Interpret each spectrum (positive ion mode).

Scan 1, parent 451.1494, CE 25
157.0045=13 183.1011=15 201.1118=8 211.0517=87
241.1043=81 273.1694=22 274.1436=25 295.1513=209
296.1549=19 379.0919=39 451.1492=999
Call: Candidate ion formulas, none certain: C16H27N4O9S+ 0.09.

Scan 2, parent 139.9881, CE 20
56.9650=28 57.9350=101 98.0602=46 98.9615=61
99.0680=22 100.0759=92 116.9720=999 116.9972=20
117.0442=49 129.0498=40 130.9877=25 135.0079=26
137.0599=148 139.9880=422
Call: Unknown.

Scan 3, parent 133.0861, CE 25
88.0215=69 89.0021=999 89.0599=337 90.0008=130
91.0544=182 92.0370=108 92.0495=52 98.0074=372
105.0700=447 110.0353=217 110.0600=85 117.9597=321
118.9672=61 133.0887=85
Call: Best ion formula, uncertain: C6H13O3+. May be an in-source fragment. Much of the strong signal is not assigned to this ion.

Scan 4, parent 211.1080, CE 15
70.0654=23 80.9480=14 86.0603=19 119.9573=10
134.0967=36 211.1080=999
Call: Best ion formula, uncertain: C10H15N2O3+. Class: Carboxylic acids and derivatives. Confidence 0.69.
Possible structures for C10H14N2O3 [M+H]+ (probability): 49% Cyclic-Pro-hyp, O=C1C2CC(O)CN2C(=O)C2CCCN12; 51% not listed
Peaks: m/z 70.0654 C4H8N+; m/z 86.0603 C4H8NO+; m/z 134.0967 C9H12N+ (CH3NO3 lost); m/z 211.1080 C10H15N2O3+ (precursor)

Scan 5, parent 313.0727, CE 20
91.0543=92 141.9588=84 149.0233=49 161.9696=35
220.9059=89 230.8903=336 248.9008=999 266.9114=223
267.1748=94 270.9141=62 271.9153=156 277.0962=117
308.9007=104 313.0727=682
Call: Neutral losses: HCl to 277.0962. By mass alone: 91.0543 C7H7+.

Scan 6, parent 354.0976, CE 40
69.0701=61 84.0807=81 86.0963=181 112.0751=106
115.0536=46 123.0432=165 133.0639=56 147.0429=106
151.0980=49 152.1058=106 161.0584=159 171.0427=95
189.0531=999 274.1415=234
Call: Neutral losses: SO3 to 274.1415. By mass alone: 86.0963 C5H12N+, 84.0807 C5H10N+, 69.0701 C5H9+.

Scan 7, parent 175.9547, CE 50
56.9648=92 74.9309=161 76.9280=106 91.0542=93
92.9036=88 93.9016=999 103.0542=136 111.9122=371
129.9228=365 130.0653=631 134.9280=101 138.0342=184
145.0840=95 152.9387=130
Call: Likely inorganic or metal-containing ion. Confidence 0.80.

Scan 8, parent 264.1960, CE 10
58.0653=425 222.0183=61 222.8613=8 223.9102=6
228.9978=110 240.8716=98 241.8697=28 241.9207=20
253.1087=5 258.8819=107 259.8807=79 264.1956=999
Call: [M+H]+ of C16H25NO2; best candidate, uncertain: Tramadol, COc1cccc(C2(O)CCCCC2CN(C)C)c1.

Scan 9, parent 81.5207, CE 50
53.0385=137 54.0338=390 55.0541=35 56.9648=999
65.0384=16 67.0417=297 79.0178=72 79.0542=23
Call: Not annotated.

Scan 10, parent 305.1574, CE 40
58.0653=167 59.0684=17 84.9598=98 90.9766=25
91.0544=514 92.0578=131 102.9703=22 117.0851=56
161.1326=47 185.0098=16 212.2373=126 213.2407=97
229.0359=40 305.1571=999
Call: By mass alone: 161.1326 C12H17+, 91.0544 C7H7+, 58.0653 C3H8N+.

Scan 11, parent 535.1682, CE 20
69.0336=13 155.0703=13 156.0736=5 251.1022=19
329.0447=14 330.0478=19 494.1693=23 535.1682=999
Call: By mass alone: 155.0703 C8H11O3+, 69.0336 C4H5O+.

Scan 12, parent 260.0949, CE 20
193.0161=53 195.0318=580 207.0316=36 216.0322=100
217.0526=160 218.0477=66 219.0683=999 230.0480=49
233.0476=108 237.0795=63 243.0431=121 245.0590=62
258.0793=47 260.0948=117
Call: Likely metal adduct ion. Confidence 0.70.

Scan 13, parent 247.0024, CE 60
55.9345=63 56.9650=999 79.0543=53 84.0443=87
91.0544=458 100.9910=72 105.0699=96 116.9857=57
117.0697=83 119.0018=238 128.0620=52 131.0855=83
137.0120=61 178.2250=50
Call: Likely calcium adduct ion: CaC9H7N2O4+. Confidence 0.53.

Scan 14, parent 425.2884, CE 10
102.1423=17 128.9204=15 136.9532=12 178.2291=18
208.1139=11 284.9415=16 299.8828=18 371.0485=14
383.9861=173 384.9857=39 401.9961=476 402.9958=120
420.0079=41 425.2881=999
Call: Best ion formula, uncertain: C22H42NaO6+. This scan alone may not settle the call.

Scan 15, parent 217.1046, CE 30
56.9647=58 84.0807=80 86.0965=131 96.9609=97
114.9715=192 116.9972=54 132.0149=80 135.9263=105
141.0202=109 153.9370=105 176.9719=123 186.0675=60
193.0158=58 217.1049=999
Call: By mass alone: 86.0965 C5H12N+, 84.0807 C5H10N+.

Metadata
Study organism: Homo sapiens
Project: Recurrent unidentified spectra of human urine (consensus spectra)
